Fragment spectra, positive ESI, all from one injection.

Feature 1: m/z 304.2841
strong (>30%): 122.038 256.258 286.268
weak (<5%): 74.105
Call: Ion formula probably C17H38NO3+. A better scan would help confirm this. Some main peaks are unassigned, so the spectrum may be mixed. tR 6.0 min.

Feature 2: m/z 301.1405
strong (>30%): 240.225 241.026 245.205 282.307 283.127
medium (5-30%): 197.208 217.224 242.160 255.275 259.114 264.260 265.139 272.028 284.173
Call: Ion formula probably C16H22NaO4+. A better scan would help confirm this. tR 6.1 min.

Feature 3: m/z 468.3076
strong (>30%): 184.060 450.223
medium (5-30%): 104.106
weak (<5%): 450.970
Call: Ion formula probably C22H47NO7P+. Some main peaks are unassigned, so the spectrum may be mixed. tR 6.1 min.

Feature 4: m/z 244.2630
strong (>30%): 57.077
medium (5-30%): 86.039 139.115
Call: Composition C15H34NO+; not identified further. Some main peaks are unassigned, so the spectrum may be mixed. tR 6.1 min.

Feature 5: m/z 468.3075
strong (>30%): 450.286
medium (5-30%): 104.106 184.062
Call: Ion formula probably C22H47NO7P+. Some main peaks are unassigned, so the spectrum may be mixed. tR 6.2 min.

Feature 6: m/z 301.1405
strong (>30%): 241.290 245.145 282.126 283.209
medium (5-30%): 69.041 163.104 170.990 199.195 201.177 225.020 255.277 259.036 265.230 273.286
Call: Composition C16H22NaO4+; not identified further. This ion alone may not settle the call. tR 6.3 min.

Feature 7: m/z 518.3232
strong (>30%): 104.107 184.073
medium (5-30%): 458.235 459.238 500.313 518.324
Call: C26H49NO7P+; most likely C26H48NO7P as [M+H]+. No structure assigned. Class: Glycerophospholipids. (p = 0.88). tR 6.3 min.
Peak assignments: 104.107 = C5H14NO+; 184.073 = C5H15NO4P+; 500.313 = C26H47NO6P+ loss of H2O; 518.324 = C26H49NO7P+ precursor

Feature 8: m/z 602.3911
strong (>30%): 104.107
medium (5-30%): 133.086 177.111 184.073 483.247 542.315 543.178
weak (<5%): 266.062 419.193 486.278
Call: Small ions: 133.086 C6H13O3+, 104.107 C5H14NO+. Often a marker: 133.086 (polyethylene glycol unit), 104.107 (choline); isomers are possible. tR 6.7 min.

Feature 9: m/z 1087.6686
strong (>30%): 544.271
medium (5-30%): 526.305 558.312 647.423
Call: Composition C56H101N2O14P2+; not identified further. A better scan would help confirm this. Some main peaks are unassigned, so the spectrum may be mixed. tR 6.7 min.

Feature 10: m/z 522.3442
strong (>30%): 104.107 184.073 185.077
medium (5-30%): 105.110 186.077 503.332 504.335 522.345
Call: Tentatively the lipid LPC 18:2 (C26H50NO7P, [M+H]+). The selected precursor is its M+2 isotope peak. (p = 0.66). tR 6.7 min.

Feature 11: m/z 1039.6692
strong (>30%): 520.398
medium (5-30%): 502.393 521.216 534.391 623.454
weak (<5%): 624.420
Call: Ion formula probably C52H101N2O14P2+. A better scan would help confirm this. Some main peaks are unassigned, so the spectrum may be mixed. tR 6.8 min.

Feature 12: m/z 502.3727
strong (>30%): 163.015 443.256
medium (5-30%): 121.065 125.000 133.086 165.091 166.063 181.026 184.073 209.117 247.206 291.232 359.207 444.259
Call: Ion formula probably C27H52NO7+. tR 6.8 min.

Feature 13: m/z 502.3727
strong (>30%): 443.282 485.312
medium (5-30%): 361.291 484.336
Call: Ion formula probably C27H52NO7+. A better scan would help confirm this. Some main peaks are unassigned, so the spectrum may be mixed. tR 6.8 min.

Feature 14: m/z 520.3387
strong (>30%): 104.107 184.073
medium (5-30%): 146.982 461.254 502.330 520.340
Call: C26H51NO7P+; most likely C26H50NO7P as [M+H]+. No structure assigned. Class: Glycerophospholipids. (p = 0.96). tR 7.1 min.
Peak assignments: 104.107 = C5H14NO+; 184.073 = C5H15NO4P+; 502.330 = C26H49NO6P+ loss of H2O; 520.340 = C26H51NO7P+ precursor

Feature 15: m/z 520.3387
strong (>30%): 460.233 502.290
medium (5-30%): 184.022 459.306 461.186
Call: Composition C26H51NO7P+; not identified further. A better scan would help confirm this. Some main peaks are unassigned, so the spectrum may be mixed. tR 7.1 min.

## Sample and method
Sample origin: Homo sapiens
Extract: modified Folch chloroform/methanol
Material: plasma
Method: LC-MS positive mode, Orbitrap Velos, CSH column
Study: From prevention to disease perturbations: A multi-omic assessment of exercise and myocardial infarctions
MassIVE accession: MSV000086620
